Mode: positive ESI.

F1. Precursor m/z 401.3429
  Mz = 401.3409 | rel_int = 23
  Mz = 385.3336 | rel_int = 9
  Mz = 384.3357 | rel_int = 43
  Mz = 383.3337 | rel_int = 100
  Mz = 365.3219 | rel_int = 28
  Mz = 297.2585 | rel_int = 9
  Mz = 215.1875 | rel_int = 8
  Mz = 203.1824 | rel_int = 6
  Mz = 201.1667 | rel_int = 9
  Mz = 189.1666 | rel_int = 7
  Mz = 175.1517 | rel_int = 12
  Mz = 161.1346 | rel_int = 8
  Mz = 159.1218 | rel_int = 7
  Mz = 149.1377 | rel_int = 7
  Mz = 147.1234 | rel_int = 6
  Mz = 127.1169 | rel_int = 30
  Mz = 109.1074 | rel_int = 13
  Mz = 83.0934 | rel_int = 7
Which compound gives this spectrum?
The ion is C27H45O2+. This scan alone may not settle the call. Observed at 317 s.
Assigned peaks: 401.3409: C27H45O2+ precursor; 383.3337: C27H43O+ (loss of H2O); 365.3219: C27H41+ (loss of 2 H2O); 297.2585: C22H33+
Ranked candidates: alfacalcidol, C=C1C(=CC=C2CCCC3(C)C2CCC3C(C)CCCC(C)C)CC(O)CC1O as [M+H]+ (16%); 20,22-dihydroxycholesterol, CC(C)CCC(O)C(C)(O)C1CCC2C3CC=C4CC(O)CCC4(C)C3CCC21C as [M+H-H2O]+ (12%); 3beta-hydroxy-5-cholesten-26-al, CC(C=O)CCCC(C)C1CCC2C3CC=C4CC(O)CCC4(C)C3CCC12C as [M+H]+ (8%); not listed (64%)

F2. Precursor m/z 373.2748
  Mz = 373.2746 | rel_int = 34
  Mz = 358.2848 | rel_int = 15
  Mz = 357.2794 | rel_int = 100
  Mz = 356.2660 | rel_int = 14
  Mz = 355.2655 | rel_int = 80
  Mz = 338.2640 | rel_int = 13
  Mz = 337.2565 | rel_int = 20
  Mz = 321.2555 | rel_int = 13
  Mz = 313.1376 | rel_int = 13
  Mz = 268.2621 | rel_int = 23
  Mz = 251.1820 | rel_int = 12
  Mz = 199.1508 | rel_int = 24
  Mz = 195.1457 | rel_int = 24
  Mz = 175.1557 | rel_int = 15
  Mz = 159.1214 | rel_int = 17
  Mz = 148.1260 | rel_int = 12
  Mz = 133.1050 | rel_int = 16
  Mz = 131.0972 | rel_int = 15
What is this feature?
The ion is C24H37O3+. Some main peaks are unassigned, so the spectrum may be mixed. Observed at 318 s.

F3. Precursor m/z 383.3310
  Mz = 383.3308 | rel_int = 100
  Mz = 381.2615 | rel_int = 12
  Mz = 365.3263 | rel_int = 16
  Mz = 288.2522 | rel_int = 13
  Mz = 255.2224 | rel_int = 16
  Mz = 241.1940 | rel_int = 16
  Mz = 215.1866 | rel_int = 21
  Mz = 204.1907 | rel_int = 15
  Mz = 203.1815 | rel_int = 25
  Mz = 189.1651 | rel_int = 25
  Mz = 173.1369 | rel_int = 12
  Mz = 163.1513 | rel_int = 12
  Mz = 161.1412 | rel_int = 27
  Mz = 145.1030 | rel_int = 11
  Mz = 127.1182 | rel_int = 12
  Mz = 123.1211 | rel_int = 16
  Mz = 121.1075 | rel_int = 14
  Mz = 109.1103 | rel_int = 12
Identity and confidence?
The ion is C27H43O+. This scan alone may not settle the call. Some main peaks are unassigned, so the spectrum may be mixed. Observed at 319 s.

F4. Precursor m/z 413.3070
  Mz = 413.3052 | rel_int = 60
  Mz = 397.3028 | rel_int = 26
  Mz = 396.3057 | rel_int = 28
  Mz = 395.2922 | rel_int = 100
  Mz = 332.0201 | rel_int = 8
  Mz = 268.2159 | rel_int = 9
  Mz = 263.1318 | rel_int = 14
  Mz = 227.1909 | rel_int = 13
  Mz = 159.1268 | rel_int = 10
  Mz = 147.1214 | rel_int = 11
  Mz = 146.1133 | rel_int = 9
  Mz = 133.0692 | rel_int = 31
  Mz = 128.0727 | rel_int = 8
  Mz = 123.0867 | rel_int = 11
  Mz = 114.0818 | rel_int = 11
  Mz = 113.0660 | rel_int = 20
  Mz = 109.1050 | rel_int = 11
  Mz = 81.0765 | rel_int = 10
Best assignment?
Best ion formula, uncertain: C27H41O3+. Observed at 321 s.

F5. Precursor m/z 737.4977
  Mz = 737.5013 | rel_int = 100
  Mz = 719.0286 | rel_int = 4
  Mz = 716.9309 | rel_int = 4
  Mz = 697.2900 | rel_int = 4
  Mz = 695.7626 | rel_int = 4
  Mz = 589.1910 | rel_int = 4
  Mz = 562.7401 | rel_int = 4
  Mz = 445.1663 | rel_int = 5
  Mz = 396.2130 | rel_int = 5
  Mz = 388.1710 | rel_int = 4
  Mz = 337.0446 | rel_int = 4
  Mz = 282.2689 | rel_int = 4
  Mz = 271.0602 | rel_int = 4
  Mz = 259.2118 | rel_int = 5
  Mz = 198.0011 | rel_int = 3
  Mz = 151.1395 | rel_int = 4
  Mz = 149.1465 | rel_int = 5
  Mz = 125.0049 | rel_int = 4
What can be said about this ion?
Best ion formula, uncertain: C36H74NaO13+. Another ion of the same compound would help confirm this. Observed at 324 s.

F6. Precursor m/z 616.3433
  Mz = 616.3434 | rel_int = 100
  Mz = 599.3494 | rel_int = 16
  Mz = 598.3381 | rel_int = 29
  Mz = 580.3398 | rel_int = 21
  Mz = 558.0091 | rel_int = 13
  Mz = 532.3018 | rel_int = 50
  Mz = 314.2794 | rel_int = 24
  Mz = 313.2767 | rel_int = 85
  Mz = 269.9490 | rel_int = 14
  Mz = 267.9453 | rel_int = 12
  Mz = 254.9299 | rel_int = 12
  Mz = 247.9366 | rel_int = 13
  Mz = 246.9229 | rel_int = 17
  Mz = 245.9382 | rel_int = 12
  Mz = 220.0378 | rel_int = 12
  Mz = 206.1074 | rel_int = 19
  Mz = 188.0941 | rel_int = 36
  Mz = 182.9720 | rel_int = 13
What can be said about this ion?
Best ion formula, uncertain: C27H55NO12P+. This scan alone may not settle the call. Observed at 338 s.

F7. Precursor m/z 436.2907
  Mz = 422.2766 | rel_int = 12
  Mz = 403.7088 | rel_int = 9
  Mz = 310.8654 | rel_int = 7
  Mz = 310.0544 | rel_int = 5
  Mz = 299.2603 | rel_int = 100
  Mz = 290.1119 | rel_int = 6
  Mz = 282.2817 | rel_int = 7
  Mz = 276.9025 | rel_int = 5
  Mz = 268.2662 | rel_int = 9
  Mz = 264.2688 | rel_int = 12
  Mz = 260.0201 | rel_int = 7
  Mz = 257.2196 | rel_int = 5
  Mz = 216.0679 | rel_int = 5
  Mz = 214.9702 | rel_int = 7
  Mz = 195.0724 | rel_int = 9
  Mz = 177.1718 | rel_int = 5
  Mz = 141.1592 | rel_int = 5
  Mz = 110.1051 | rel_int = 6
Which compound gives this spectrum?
Candidate ion formulas, none certain: C21H42NO8+ 0.16. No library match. Observed at 338 s.

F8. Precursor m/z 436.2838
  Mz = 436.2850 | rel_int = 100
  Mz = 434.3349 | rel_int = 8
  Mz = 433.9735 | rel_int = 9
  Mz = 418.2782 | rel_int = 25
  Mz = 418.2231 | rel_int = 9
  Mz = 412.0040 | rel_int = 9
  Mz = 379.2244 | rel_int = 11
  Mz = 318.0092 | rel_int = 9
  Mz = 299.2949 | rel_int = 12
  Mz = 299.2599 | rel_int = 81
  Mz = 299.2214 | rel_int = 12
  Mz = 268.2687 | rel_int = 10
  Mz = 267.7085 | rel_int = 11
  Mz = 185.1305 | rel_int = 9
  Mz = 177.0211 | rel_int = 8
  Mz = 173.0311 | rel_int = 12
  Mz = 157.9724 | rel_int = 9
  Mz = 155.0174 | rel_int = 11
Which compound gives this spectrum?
Best ion formula, uncertain: C21H43NO6P+. This scan alone may not settle the call. Observed at 339 s.

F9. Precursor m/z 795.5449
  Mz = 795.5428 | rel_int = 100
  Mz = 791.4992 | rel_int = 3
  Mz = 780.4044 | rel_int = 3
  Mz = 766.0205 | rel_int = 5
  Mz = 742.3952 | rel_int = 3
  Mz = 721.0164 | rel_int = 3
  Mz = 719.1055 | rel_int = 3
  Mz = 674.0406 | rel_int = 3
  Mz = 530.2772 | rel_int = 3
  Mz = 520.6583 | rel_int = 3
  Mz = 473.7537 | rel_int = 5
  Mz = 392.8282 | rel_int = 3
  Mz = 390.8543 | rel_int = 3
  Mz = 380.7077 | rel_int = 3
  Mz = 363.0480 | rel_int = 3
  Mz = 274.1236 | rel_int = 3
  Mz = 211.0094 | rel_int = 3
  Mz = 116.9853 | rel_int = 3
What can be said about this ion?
Best ion formula, uncertain: C39H80NaO14+. Another ion of the same compound would help confirm this. Observed at 342 s.

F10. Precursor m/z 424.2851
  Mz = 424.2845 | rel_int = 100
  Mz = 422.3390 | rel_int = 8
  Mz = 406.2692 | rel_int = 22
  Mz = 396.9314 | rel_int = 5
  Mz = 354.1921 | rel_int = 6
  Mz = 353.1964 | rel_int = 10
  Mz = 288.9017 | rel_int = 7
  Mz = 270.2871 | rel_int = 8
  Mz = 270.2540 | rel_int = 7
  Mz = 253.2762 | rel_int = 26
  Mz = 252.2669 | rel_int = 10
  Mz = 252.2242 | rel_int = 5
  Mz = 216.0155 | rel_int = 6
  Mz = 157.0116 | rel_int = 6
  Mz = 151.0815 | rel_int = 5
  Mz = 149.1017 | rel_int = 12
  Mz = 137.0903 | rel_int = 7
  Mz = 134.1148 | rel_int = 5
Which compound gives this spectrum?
Best ion formula, uncertain: C20H43NO6P+. This scan alone may not settle the call. Observed at 346 s.

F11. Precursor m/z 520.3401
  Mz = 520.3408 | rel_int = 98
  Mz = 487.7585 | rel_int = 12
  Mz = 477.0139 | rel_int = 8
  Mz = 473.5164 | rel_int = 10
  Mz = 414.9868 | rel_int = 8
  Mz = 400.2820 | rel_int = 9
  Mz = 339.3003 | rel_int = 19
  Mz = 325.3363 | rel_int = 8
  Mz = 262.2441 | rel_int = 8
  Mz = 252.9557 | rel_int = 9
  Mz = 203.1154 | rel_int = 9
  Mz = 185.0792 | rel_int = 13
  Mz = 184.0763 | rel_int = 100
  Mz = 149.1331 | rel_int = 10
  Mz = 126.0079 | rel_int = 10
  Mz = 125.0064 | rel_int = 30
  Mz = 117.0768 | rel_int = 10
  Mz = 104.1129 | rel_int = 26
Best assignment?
Tentatively the lipid LPC 18:2 (C26H50NO7P, [M+H]+). Observed at 350 s.

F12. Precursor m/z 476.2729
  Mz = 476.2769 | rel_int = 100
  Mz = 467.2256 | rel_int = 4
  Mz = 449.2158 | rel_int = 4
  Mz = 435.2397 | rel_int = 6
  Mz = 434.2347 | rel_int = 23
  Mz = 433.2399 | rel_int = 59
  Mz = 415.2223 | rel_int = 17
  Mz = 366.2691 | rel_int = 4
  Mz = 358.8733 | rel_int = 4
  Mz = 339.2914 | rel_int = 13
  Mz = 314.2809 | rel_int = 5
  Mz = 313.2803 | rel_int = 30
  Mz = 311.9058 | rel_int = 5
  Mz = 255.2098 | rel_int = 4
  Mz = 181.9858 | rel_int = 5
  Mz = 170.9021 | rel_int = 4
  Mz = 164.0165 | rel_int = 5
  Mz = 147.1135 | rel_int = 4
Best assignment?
Best ion formula, uncertain: C21H44NNaO7P+. Observed at 354 s.

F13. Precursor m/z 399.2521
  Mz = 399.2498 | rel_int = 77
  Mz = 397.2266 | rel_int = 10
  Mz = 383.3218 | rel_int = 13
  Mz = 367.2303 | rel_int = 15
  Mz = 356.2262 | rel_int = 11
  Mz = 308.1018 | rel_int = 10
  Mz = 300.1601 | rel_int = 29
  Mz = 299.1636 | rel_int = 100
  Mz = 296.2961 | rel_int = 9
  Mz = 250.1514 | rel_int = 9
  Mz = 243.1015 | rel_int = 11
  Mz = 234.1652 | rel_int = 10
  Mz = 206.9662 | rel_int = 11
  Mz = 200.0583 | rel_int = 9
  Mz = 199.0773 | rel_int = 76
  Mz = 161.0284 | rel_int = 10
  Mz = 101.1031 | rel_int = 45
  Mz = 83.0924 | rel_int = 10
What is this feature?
[M+H]+ of C18H39O7P; a weak lead is Tri(butoxyethyl)phosphate, CCCCOC(C)OP(=O)(OC(C)OCCCC)OC(C)OCCCC or something close to it. Observed at 357 s.

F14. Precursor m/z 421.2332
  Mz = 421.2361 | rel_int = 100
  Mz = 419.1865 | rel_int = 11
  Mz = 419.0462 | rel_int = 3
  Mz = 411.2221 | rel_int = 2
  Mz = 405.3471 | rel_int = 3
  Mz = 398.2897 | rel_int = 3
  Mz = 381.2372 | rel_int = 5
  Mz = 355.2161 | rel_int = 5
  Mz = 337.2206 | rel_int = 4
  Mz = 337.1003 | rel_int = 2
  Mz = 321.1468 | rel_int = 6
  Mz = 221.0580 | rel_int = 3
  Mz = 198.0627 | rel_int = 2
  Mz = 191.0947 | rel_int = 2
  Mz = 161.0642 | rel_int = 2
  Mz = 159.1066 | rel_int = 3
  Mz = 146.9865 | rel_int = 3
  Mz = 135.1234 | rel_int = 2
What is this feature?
Best ion formula, uncertain: C18H39NaO7P+. Observed at 358 s.

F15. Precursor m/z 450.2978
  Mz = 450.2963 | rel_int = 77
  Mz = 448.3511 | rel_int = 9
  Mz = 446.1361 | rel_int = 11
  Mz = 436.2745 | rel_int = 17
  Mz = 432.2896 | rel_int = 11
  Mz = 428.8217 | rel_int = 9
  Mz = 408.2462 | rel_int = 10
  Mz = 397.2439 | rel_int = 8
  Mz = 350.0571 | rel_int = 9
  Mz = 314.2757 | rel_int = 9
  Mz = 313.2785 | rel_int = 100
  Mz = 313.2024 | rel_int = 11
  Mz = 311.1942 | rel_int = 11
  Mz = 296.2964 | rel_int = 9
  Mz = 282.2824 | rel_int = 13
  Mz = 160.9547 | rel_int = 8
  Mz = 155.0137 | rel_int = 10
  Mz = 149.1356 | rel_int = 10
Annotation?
Best ion formula, uncertain: C22H45NO6P+. This scan alone may not settle the call. Some main peaks are unassigned, so the spectrum may be mixed. Observed at 361 s.

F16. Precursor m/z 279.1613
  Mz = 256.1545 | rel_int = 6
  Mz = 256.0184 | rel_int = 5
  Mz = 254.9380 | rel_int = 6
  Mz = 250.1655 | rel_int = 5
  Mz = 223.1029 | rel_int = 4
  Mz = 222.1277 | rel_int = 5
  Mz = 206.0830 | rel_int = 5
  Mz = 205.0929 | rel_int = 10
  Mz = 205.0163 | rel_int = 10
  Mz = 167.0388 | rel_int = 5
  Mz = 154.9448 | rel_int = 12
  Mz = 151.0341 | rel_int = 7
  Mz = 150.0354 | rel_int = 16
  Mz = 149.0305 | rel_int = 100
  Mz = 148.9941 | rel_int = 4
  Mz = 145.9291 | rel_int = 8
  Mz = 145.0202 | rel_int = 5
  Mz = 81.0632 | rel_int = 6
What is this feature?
The ion is C16H23O4+. This scan alone may not settle the call. Some main peaks are unassigned, so the spectrum may be mixed. Observed at 365 s.

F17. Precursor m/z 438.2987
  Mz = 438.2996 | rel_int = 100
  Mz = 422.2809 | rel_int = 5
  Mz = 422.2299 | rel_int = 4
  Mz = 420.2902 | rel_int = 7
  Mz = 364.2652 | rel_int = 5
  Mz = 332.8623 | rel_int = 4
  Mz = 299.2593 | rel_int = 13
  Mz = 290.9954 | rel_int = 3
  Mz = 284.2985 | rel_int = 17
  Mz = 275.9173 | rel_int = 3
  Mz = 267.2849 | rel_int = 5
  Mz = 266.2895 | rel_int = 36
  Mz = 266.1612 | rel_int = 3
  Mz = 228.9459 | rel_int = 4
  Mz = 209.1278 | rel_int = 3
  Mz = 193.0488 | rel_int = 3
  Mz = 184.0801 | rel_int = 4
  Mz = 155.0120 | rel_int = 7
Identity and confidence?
The ion is C21H45NO6P+. Observed at 366 s.

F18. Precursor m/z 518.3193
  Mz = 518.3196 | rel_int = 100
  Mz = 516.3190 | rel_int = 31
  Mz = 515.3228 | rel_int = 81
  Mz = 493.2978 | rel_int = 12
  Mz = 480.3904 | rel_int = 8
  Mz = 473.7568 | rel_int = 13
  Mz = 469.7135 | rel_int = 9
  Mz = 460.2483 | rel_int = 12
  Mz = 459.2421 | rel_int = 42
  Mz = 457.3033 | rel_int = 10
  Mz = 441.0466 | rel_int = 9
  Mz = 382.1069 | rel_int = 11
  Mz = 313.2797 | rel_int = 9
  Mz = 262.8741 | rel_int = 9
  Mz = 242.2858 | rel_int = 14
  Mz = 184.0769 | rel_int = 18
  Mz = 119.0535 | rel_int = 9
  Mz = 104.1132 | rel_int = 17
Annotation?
The ion is C24H50NNaO7P+. This scan alone may not settle the call. Some main peaks are unassigned, so the spectrum may be mixed. Observed at 367 s.

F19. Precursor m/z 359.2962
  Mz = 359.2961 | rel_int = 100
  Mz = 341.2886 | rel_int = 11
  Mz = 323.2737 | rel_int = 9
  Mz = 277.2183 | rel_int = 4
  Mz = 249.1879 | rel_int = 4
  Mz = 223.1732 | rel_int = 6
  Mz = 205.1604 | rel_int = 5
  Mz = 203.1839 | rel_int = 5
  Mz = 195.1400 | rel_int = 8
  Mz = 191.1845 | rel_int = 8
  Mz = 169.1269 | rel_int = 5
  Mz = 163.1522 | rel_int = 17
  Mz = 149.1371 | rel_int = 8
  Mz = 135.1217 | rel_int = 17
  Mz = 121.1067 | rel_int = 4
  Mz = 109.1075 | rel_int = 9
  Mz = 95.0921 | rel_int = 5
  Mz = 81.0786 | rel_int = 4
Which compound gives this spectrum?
Best ion formula, uncertain: C24H39O2+. Observed at 369 s.

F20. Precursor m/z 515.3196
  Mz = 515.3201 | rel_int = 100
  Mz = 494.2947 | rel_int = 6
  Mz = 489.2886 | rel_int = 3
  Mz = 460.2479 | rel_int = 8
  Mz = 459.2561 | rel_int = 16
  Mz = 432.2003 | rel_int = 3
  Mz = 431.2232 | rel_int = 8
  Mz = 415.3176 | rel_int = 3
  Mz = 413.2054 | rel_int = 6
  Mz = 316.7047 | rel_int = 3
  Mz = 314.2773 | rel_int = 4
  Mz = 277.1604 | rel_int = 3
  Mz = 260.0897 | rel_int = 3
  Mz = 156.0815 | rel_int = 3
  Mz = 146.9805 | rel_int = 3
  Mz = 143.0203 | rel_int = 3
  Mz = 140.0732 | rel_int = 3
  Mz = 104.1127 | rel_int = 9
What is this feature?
Neutral losses: C4H8 to 459.2561. By mass alone: 156.0815 C11H10N+. Formula: undetermined. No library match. Observed at 369 s.

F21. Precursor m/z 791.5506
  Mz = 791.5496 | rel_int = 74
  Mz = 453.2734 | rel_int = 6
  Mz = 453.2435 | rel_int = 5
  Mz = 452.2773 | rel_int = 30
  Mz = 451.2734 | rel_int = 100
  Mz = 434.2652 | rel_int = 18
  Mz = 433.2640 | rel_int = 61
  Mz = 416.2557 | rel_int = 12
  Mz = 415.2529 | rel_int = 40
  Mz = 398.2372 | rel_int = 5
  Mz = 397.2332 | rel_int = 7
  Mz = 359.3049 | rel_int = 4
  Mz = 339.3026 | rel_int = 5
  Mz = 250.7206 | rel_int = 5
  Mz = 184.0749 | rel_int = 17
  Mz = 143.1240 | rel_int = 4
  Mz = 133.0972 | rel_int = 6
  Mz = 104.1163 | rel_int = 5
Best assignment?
Best ion formula, uncertain: C44H81NaO8P+. Another ion of the same compound would help confirm this. Observed at 369 s.

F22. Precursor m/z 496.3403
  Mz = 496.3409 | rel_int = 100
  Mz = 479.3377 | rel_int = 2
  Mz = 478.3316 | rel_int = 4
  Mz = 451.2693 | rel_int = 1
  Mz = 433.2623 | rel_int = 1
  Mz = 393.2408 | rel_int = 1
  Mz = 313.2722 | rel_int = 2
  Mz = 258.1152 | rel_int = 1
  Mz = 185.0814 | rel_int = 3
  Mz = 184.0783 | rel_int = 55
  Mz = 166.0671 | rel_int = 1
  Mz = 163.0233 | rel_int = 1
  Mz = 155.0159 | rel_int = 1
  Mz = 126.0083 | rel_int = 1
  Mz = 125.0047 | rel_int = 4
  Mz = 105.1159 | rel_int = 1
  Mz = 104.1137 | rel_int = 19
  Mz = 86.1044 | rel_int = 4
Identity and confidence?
The ion is C24H51NO7P+. This scan alone may not settle the call. Observed at 370 s.

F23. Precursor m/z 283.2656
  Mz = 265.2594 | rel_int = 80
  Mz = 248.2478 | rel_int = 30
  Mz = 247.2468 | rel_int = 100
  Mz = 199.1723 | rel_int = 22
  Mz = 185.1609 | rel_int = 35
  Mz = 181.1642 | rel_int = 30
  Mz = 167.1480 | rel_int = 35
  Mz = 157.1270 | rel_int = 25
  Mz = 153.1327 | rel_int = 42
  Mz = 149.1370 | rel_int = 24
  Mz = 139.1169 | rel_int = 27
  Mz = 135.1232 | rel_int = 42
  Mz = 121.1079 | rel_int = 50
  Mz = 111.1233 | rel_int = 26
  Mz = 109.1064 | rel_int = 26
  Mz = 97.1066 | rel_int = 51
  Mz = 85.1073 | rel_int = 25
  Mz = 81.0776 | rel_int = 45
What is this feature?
Best ion formula, uncertain: C18H35O2+. Some main peaks are unassigned, so the spectrum may be mixed. Observed at 379 s.

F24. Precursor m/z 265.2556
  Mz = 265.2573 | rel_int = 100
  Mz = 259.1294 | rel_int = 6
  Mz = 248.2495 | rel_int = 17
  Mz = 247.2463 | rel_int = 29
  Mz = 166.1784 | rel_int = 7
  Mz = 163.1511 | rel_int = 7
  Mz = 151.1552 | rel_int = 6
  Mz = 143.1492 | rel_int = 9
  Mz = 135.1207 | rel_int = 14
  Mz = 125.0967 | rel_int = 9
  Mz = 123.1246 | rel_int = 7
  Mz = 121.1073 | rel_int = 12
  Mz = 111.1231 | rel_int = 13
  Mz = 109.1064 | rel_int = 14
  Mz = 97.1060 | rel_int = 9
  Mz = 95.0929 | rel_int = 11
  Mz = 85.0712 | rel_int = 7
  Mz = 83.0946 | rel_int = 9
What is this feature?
Neutral losses: H2O to 247.2463. Formula: undetermined. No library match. Observed at 380 s.

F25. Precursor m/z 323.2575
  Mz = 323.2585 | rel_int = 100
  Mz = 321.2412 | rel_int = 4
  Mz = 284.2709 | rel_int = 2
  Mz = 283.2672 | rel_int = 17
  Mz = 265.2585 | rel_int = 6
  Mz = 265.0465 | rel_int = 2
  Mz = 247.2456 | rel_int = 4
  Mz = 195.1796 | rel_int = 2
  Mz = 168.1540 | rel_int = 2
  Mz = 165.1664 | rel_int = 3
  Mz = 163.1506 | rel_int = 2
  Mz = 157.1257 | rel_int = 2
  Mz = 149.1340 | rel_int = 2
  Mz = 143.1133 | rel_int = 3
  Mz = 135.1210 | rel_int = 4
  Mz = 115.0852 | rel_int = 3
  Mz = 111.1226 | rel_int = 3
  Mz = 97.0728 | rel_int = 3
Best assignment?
Best ion formula, uncertain: C20H35O3+. This scan alone may not settle the call. Observed at 380 s.

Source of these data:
Species: Homo sapiens
Mass spectrometer: impact
Time: day 18
Method: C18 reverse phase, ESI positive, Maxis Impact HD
Clinical group: healthy
Material: feces
Extract: ethanol-water (9:1)
Title: Malawi Legume Study
Tags: Stool, metabolomics
MassIVE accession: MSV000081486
